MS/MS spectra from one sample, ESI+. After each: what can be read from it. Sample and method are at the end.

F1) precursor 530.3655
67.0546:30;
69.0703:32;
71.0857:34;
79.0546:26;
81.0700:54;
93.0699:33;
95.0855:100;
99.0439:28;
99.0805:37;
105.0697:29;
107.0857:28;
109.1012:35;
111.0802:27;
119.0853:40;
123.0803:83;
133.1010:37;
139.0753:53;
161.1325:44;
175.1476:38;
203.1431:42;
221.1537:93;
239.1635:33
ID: Fragments with one fitting formula: 161.1325 C12H17+, 119.0853 C9H11+, 109.1012 C8H13+, 107.0857 C8H11+, 105.0697 C8H9+, 95.0855 C7H11+, 93.0699 C7H9+, 81.0700 C6H9+, 79.0546 C6H7+, 71.0857 C5H11+, 69.0703 C5H9+, 67.0546 C5H7+. Formula candidates: C32H52NO3S+ 0.21. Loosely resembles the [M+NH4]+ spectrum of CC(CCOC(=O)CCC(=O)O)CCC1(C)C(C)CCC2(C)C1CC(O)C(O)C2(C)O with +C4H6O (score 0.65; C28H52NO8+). Elutes at 4.9 min.

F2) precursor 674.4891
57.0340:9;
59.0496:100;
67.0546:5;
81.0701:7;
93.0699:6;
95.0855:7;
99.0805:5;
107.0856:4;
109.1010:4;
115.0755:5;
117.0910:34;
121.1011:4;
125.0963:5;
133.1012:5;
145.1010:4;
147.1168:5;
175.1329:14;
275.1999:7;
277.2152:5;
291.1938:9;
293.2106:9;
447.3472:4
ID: Fragments with one fitting formula: 95.0855 C7H11+, 93.0699 C7H9+, 81.0701 C6H9+, 67.0546 C5H7+, 59.0496 C3H7O+, 57.0340 C3H5O+. Formula candidates: C40H69NO5P+ 0.18. Elutes at 4.9 min.

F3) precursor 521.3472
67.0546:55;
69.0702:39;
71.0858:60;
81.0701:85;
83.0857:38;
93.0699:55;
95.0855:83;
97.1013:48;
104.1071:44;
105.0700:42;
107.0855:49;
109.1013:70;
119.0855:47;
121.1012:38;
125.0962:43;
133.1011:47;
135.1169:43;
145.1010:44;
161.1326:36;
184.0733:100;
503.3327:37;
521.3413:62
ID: Fragments with one fitting formula: 161.1326 C12H17+, 145.1010 C11H13+, 135.1169 C10H15+, 119.0855 C9H11+, 109.1013 C8H13+, 107.0855 C8H11+, 105.0700 C8H9+, 104.1071 C5H14NO+, 97.1013 C7H13+, 95.0855 C7H11+, 93.0699 C7H9+, 83.0857 C6H11+, 81.0701 C6H9+, 71.0858 C5H11+, 69.0702 C5H9+, 67.0546 C5H7+. Commonly read as 104.1071 (choline), though other structures fit. Elutes at 4.9 min.

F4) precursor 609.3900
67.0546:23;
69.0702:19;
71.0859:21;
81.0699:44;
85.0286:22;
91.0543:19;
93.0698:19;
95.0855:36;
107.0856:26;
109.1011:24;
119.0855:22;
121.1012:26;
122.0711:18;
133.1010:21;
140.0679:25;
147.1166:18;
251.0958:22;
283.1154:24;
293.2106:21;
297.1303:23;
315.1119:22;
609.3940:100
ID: Fragments with one fitting formula: 147.1166 C11H15+, 119.0855 C9H11+, 109.1011 C8H13+, 107.0856 C8H11+, 95.0855 C7H11+, 93.0698 C7H9+, 91.0543 C7H7+, 85.0286 C4H5O2+, 81.0699 C6H9+, 71.0859 C5H11+, 69.0702 C5H9+, 67.0546 C5H7+. Commonly read as 91.0543 (benzyl or tropylium), though other structures fit. Elutes at 4.9 min.

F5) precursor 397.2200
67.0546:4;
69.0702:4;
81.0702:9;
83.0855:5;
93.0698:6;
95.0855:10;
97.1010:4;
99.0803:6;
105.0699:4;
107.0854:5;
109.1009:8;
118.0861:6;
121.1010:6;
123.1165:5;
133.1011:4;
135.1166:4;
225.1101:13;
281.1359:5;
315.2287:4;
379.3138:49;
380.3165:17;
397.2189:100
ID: Fragments with one fitting formula: 135.1166 C10H15+, 123.1165 C9H15+, 118.0861 C5H12NO2+, 109.1009 C8H13+, 107.0854 C8H11+, 105.0699 C8H9+, 97.1010 C7H13+, 95.0855 C7H11+, 93.0698 C7H9+, 83.0855 C6H11+, 81.0702 C6H9+, 69.0702 C5H9+, 67.0546 C5H7+. Elutes at 4.9 min.

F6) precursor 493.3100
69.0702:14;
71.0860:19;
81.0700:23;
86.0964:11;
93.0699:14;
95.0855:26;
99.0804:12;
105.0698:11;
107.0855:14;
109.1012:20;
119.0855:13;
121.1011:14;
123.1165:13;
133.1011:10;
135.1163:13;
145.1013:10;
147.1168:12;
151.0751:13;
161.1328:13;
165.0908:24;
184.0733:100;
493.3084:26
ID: Fragments with one fitting formula: 161.1328 C12H17+, 147.1168 C11H15+, 145.1013 C11H13+, 135.1163 C10H15+, 123.1165 C9H15+, 119.0855 C9H11+, 109.1012 C8H13+, 107.0855 C8H11+, 105.0698 C8H9+, 95.0855 C7H11+, 93.0699 C7H9+, 86.0964 C5H12N+, 81.0700 C6H9+, 71.0860 C5H11+, 69.0702 C5H9+. Formula candidates: C27H45N2O4S+ 0.09. Elutes at 4.9 min.

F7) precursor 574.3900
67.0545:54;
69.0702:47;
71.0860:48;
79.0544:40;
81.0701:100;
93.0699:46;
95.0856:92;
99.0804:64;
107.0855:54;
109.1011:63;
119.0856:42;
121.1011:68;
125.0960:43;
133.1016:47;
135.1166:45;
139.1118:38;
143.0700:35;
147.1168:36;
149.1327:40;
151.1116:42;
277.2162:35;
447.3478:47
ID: Fragments with one fitting formula: 149.1327 C11H17+, 147.1168 C11H15+, 135.1166 C10H15+, 119.0856 C9H11+, 109.1011 C8H13+, 107.0855 C8H11+, 95.0856 C7H11+, 93.0699 C7H9+, 81.0701 C6H9+, 79.0544 C6H7+, 71.0860 C5H11+, 69.0702 C5H9+, 67.0545 C5H7+. Formula candidates: C37H52NO4+ 0.19. Elutes at 4.9 min.

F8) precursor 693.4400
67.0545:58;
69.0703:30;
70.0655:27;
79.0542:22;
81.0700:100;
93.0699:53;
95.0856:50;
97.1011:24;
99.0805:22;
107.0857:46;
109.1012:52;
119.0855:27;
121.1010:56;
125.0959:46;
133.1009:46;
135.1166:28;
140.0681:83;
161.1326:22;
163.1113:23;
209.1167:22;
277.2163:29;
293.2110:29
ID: Fragments with one fitting formula: 161.1326 C12H17+, 135.1166 C10H15+, 119.0855 C9H11+, 109.1012 C8H13+, 107.0857 C8H11+, 97.1011 C7H13+, 95.0856 C7H11+, 93.0699 C7H9+, 81.0700 C6H9+, 79.0542 C6H7+, 70.0655 C4H8N+, 69.0703 C5H9+, 67.0545 C5H7+. Commonly read as 70.0655 (proline immonium), though other structures fit. Elutes at 5.0 min.

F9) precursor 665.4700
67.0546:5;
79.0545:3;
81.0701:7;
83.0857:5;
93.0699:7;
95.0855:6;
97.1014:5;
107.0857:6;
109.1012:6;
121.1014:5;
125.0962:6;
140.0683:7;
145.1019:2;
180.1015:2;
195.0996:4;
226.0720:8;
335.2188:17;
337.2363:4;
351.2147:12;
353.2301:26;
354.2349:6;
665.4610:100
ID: Fragments with one fitting formula: 145.1019 C11H13+, 109.1012 C8H13+, 107.0857 C8H11+, 97.1014 C7H13+, 95.0855 C7H11+, 93.0699 C7H9+, 83.0857 C6H11+, 81.0701 C6H9+, 79.0545 C6H7+, 67.0546 C5H7+. Elutes at 5.0 min.

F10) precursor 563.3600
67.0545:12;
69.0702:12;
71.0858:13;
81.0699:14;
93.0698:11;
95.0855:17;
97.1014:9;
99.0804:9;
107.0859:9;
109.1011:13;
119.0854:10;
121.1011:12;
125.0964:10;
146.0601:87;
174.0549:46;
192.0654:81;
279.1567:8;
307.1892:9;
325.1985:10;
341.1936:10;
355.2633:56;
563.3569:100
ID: Fragments with one fitting formula: 125.0964 C8H13O+, 119.0854 C9H11+, 109.1011 C8H13+, 107.0859 C8H11+, 97.1014 C7H13+, 95.0855 C7H11+, 93.0698 C7H9+, 81.0699 C6H9+, 71.0858 C5H11+, 69.0702 C5H9+, 67.0545 C5H7+. Elutes at 5.0 min.

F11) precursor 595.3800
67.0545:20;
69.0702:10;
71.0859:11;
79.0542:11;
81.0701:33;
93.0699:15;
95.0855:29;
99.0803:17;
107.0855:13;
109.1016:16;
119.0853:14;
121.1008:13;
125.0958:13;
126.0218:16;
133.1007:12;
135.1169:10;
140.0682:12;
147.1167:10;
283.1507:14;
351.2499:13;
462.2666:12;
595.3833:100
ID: Fragments with one fitting formula: 147.1167 C11H15+, 135.1169 C10H15+, 119.0853 C9H11+, 109.1016 C8H13+, 107.0855 C8H11+, 95.0855 C7H11+, 93.0699 C7H9+, 81.0701 C6H9+, 79.0542 C6H7+, 71.0859 C5H11+, 69.0702 C5H9+, 67.0545 C5H7+. Elutes at 5.0 min.

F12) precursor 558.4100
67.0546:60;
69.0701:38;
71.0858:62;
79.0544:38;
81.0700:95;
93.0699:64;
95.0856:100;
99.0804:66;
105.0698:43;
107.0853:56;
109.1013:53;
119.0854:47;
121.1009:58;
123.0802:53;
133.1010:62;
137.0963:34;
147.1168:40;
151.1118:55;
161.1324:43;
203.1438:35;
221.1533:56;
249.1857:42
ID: Fragments with one fitting formula: 161.1324 C12H17+, 147.1168 C11H15+, 137.0963 C9H13O+, 119.0854 C9H11+, 109.1013 C8H13+, 107.0853 C8H11+, 105.0698 C8H9+, 95.0856 C7H11+, 93.0699 C7H9+, 81.0700 C6H9+, 79.0544 C6H7+, 71.0858 C5H11+, 69.0701 C5H9+, 67.0546 C5H7+. Elutes at 5.1 min.

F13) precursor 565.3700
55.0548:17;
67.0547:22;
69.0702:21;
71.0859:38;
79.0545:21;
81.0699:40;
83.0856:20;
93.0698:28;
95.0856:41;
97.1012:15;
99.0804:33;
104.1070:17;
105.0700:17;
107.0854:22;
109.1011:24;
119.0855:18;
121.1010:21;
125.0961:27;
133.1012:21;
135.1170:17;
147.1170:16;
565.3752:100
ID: Fragments with one fitting formula: 147.1170 C11H15+, 135.1170 C10H15+, 119.0855 C9H11+, 109.1011 C8H13+, 107.0854 C8H11+, 105.0700 C8H9+, 104.1070 C5H14NO+, 97.1012 C7H13+, 95.0856 C7H11+, 93.0698 C7H9+, 83.0856 C6H11+, 81.0699 C6H9+, 79.0545 C6H7+, 71.0859 C5H11+, 69.0702 C5H9+, 67.0547 C5H7+, 55.0548 C4H7+. Commonly read as 104.1070 (choline), though other structures fit. Elutes at 5.1 min.

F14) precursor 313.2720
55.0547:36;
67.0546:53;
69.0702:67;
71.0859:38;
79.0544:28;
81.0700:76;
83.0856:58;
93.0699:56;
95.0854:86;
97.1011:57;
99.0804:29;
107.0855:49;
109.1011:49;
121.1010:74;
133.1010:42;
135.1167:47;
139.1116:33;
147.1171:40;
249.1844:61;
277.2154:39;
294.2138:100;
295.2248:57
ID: Ion C19H37O3+, likely [M+H]+ of C19H36O3; structure open. (p = 0.75). Elutes at 5.1 min.
Annotated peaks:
- 147.1171 = C11H15+
- 139.1116 = C9H15O+
- 135.1167 = C10H15+
- 109.1011 = C8H13+
- 107.0855 = C8H11+
- 99.0804 = C6H11O+
- 97.1011 = C7H13+
- 95.0854 = C7H11+
- 93.0699 = C7H9+
- 83.0856 = C6H11+
- 81.0700 = C6H9+
- 79.0544 = C6H7+
- 71.0859 = C5H11+
- 69.0702 = C5H9+
- 67.0546 = C5H7+
- 55.0547 = C4H7+

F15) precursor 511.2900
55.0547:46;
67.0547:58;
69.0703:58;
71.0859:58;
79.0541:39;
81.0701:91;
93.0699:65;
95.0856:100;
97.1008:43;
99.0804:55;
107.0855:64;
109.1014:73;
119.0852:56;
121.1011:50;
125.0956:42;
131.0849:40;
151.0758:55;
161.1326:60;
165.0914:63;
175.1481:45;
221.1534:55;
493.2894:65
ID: Fragments with one fitting formula: 161.1326 C12H17+, 131.0849 C10H11+, 119.0852 C9H11+, 109.1014 C8H13+, 107.0855 C8H11+, 97.1008 C7H13+, 95.0856 C7H11+, 93.0699 C7H9+, 81.0701 C6H9+, 79.0541 C6H7+, 71.0859 C5H11+, 69.0703 C5H9+, 67.0547 C5H7+, 55.0547 C4H7+. Formula candidates: C27H43O9+ 0.44. Elutes at 5.1 min.

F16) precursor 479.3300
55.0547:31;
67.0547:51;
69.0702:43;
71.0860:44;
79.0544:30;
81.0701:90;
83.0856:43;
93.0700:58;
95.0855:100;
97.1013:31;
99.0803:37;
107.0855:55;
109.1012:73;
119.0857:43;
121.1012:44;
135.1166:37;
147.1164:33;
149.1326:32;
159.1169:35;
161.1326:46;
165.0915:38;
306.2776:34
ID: Fragments with one fitting formula: 161.1326 C12H17+, 159.1169 C12H15+, 149.1326 C11H17+, 147.1164 C11H15+, 135.1166 C10H15+, 119.0857 C9H11+, 109.1012 C8H13+, 107.0855 C8H11+, 97.1013 C7H13+, 95.0855 C7H11+, 93.0700 C7H9+, 83.0856 C6H11+, 81.0701 C6H9+, 79.0544 C6H7+, 71.0860 C5H11+, 69.0702 C5H9+, 67.0547 C5H7+, 55.0547 C4H7+. Formula candidates: C27H47N2O3S+ 0.31. Elutes at 5.1 min.

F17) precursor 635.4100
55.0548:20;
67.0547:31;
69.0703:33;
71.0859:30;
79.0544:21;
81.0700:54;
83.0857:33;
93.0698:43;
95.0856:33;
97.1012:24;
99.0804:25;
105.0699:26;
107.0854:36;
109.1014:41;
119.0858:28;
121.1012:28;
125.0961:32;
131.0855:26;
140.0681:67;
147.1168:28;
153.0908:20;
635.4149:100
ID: Tentative composition C36H59O9+. (p = 0.69). Elutes at 5.1 min.
Annotated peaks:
- 635.4149 = C36H59O9+ (precursor)
- 153.0908 = C9H13O2+
- 147.1168 = C11H15+
- 131.0855 = C10H11+
- 125.0961 = C8H13O+
- 119.0858 = C9H11+
- 109.1014 = C8H13+
- 107.0854 = C8H11+
- 105.0699 = C8H9+
- 99.0804 = C6H11O+
- 97.1012 = C7H13+
- 95.0856 = C7H11+
- 93.0698 = C7H9+
- 83.0857 = C6H11+
- 81.0700 = C6H9+
- 79.0544 = C6H7+
- 71.0859 = C5H11+
- 69.0703 = C5H9+
- 67.0547 = C5H7+
- 55.0548 = C4H7+

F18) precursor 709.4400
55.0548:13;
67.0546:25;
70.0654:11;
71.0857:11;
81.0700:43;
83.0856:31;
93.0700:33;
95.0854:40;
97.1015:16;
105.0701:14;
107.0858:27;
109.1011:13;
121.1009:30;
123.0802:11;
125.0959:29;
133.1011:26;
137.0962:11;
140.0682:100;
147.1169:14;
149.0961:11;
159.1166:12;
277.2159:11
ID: Fragments with one fitting formula: 159.1166 C12H15+, 147.1169 C11H15+, 109.1011 C8H13+, 107.0858 C8H11+, 105.0701 C8H9+, 97.1015 C7H13+, 95.0854 C7H11+, 93.0700 C7H9+, 83.0856 C6H11+, 81.0700 C6H9+, 71.0857 C5H11+, 70.0654 C4H8N+, 67.0546 C5H7+, 55.0548 C4H7+. Elutes at 5.1 min.

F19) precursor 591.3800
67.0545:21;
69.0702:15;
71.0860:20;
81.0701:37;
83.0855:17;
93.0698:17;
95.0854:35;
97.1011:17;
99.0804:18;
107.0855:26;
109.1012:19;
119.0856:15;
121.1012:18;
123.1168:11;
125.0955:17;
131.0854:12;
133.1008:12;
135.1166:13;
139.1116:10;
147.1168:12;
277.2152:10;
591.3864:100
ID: Formula candidates: C34H56O6P+ 0.65; C41H51O3+ 0.18; C36H51N2O5+ 0.14. If right, neutral C34H55O6P, [M+H]+. Assuming C34H56O6P+: main product ions: 277.2152 C18H29O2+, 147.1168 C11H15+, 139.1116 C9H15O+, 135.1166 C10H15+, 131.0854 C10H11+, 125.0955 C8H13O+, 123.1168 C9H15+, 119.0856 C9H11+, 109.1012 C8H13+, 107.0855 C8H11+, 99.0804 C6H11O+, 97.1011 C7H13+, 95.0854 C7H11+, 93.0698 C7H9+, 83.0855 C6H11+, 81.0701 C6H9+, 71.0860 C5H11+, 69.0702 C5H9+, 67.0545 C5H7+. Elutes at 5.1 min.

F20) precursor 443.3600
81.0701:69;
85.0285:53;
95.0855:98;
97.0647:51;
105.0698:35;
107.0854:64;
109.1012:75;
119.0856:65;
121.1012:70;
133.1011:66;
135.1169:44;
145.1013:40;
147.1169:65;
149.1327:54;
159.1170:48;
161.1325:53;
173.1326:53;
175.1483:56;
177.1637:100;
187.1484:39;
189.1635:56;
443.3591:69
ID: Formula candidates: C23H47N4O4+ 0.58; C28H47N2O2+ 0.21. If right, neutral C23H46N4O4, [M+H]+. Assuming C23H47N4O4+: fragments: 189.1635 C14H21+, 187.1484 C14H19+, 177.1637 C13H21+, 175.1483 C13H19+, 173.1326 C13H17+, 161.1325 C12H17+, 159.1170 C12H15+, 149.1327 C11H17+, 147.1169 C11H15+, 145.1013 C11H13+, 135.1169 C10H15+, 119.0856 C9H11+, 109.1012 C8H13+, 107.0854 C8H11+, 105.0698 C8H9+, 97.0647 C6H9O+, 95.0855 C7H11+, 85.0285 C4H5O2+, 81.0701 C6H9+. Elutes at 5.1 min.

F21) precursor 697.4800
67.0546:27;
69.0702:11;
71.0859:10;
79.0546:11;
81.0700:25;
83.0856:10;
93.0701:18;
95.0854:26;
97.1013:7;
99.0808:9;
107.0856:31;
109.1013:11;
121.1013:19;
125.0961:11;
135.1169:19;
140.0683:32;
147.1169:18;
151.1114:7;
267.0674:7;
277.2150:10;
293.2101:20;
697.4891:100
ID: Fragments with one fitting formula: 147.1169 C11H15+, 135.1169 C10H15+, 109.1013 C8H13+, 107.0856 C8H11+, 99.0808 C6H11O+, 97.1013 C7H13+, 95.0854 C7H11+, 93.0701 C7H9+, 83.0856 C6H11+, 81.0700 C6H9+, 79.0546 C6H7+, 71.0859 C5H11+, 69.0702 C5H9+, 67.0546 C5H7+. Elutes at 5.1 min.

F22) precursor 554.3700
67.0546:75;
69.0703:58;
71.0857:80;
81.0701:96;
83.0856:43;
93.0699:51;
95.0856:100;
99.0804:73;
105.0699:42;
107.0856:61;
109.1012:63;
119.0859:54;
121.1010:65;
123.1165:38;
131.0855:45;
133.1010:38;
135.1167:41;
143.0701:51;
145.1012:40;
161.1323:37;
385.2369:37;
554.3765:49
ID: Fragments with one fitting formula: 161.1323 C12H17+, 145.1012 C11H13+, 135.1167 C10H15+, 131.0855 C10H11+, 123.1165 C9H15+, 119.0859 C9H11+, 109.1012 C8H13+, 107.0856 C8H11+, 105.0699 C8H9+, 95.0856 C7H11+, 93.0699 C7H9+, 83.0856 C6H11+, 81.0701 C6H9+, 71.0857 C5H11+, 69.0703 C5H9+, 67.0546 C5H7+. Formula candidates: C30H52NO8+ 0.31. Elutes at 5.1 min.

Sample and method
Organism or sample type: Mus musculus
Mass spectrometer: Q Exactive
Preparation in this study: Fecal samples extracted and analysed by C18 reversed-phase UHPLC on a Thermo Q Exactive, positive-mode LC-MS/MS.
This injection: time: before sleep disruption; latitude and longitude as deposited: 42.06 N, 87.67 W; medium: regular chow diet; treatment: control (no sleep disruption); strain: C57BL/6N; method: C18 RP UHPLC, Q Exactive, positive mode; material: feces
Study: ONR MouseStudy
Keywords: Sleep Disruption
MassIVE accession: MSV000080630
